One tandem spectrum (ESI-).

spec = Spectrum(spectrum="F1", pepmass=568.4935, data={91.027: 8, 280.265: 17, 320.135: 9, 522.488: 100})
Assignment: Losses from the precursor: CH2O2 to 522.488. Best ion formula, uncertain: C34H66NO5-. This scan alone may not settle the call. The spectrum may be mixed. Eluted at 536 s. Collision energy 25.

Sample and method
Mass spectrometer: Thermo Q Exactive Orbitrap
Method: negative ion mode
Run type: pooled QC
Sample metadata: material: Renal cancer cells (RCC4); chromatography: Reversed phase; ACQUITY UPLC CSH C18 (150 x 2.1mm,1.7um)
Project: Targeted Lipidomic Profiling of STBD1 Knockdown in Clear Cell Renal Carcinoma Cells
